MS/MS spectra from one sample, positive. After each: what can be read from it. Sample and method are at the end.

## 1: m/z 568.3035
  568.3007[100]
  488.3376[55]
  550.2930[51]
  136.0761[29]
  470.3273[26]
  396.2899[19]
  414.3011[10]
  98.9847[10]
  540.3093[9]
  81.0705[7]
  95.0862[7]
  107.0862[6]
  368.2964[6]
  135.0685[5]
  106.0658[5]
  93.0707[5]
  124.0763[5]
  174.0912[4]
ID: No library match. Candidate ion formulas, none certain: C29H47NO8P+ (100% of fragment height); C30H47ClNO7+ (100% of fragment height). Precursor loses H2O to 550.2930, CO to 540.3093, HPO3 to 488.3376, H3PO4 to 470.3273. Fragments with one fitting formula: 136.0761 C8H10NO+, 107.0862 C8H11+, 106.0658 C7H8N+, 95.0862 C7H11+, 81.0705 C6H9+. Commonly read as 136.0761 (tyrosine immonium), though other structures fit. Observed at 9.8 min.

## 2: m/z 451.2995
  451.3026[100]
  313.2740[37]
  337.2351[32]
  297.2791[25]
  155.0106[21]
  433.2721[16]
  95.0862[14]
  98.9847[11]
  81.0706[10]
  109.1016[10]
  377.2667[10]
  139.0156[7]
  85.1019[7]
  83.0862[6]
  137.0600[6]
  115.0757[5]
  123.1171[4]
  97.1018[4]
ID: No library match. No formula scored well. Fragments with one fitting formula: 109.1016 C8H13+, 95.0862 C7H11+, 85.1019 C6H13+, 83.0862 C6H11+, 81.0706 C6H9+. Observed at 9.8 min.

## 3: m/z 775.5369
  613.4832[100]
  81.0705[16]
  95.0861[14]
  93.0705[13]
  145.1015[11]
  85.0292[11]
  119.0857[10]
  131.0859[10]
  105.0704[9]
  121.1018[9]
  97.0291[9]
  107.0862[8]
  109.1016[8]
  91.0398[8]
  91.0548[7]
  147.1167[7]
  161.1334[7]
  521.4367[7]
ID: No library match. No formula scored well. Precursor loses C6H10O5 to 613.4832. Fragments with one fitting formula: 145.1015 C11H13+, 95.0861 C7H11+, 93.0705 C7H9+, 85.0292 C4H5O2+, 81.0705 C6H9+. Observed at 9.8 min.

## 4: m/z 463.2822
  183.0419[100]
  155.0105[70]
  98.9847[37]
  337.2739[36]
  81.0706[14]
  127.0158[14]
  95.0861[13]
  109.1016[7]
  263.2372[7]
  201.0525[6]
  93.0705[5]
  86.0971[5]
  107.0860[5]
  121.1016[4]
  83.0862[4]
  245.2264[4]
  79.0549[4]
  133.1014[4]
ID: Assigned ions: 183.0419 C5H12O5P+, 155.0105 C3H8O5P+, 98.9847 H4O4P+. [M+H]+ of C23H43O7P; a weak lead is CCCCCC=CCC=CCCCCCCCC(=O)OCC(O)COP(=O)(O)OCC or something close to it. Observed at 9.8 min.
Candidates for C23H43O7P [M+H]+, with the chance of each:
CCCCCC=CCC=CCCCCCCCC(=O)OCC(O)COP(=O)(O)OCC, p=0.59
CCCCCC=CCC=CCCCCCCCC(=O)OC(CO)COP(=O)(O)OCC (in silico), p=0.03
not listed, p=0.38

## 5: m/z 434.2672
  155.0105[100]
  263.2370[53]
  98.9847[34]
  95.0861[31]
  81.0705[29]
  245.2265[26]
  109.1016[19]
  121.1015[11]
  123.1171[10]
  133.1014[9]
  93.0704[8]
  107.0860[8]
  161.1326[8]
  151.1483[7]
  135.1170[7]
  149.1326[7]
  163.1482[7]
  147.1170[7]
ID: Fragments: 263.2370 C18H31O+, 155.0105 C3H8O5P+, 98.9847 H4O4P+. Best ion formula, uncertain: C21H41NO6P+. Observed at 9.8 min.
Candidates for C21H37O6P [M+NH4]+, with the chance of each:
CPA(18:2(9Z,12Z)/0:0), CCCCCC=CCC=CCCCCCCCC(=O)OCC1COP(=O)(O)O1, p=0.44
not listed, p=0.56

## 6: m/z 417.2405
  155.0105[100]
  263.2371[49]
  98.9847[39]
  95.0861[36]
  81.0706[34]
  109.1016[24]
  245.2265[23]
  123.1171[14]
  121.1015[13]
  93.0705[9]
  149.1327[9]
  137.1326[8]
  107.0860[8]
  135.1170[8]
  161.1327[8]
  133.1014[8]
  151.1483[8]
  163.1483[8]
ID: Best ion formula, uncertain: C21H38O6P+. Observed at 9.8 min.
Candidates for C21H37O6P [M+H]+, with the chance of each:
CPA(18:2(9Z,12Z)/0:0), CCCCCC=CCC=CCCCCCCCC(=O)OCC1COP(=O)(O)O1, p=0.43
not listed, p=0.57

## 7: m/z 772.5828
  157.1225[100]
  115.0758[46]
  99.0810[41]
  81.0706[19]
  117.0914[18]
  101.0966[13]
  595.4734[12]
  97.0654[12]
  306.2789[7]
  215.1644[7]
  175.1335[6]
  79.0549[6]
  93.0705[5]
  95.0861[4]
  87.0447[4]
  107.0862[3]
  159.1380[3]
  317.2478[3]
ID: Main product ions: 157.1225 C9H17O2+, 115.0758 C6H11O2+. Best ion formula, uncertain: C39H82NO13+. Observed at 9.9 min.
Candidates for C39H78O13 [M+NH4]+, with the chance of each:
C=CCOCC(C)OCC(C)OCC(C)OCC(C)OCC(C)OCC(C)OCC(C)OCC(C)OCC(C)OCC(C)OCC(C)OCC(C)O (in silico), p=0.09
C=CCOC(C)COC(C)COC(C)COC(C)COC(C)COC(C)COC(C)COC(C)COC(C)COC(C)COC(C)COC(C)CO (in silico), p=0.04
not listed, p=0.87

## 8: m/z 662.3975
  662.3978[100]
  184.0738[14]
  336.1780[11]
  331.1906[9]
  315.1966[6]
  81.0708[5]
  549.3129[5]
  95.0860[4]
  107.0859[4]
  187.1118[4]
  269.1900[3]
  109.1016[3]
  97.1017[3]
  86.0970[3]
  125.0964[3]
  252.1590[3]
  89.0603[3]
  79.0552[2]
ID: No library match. No formula scored well. Fragments with one fitting formula: 109.1016 C8H13+, 107.0859 C8H11+, 97.1017 C7H13+, 95.0860 C7H11+, 81.0708 C6H9+. Observed at 9.9 min.

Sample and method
Source: Mus musculus
Mass spectrometer: Q Exactive
Preparation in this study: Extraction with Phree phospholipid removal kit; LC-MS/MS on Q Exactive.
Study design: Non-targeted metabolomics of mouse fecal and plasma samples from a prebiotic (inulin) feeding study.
Treatment: inulin prebiotic
Extract: Phree phospholipid removal kit
Dataset: Plasma and Fecal Samples
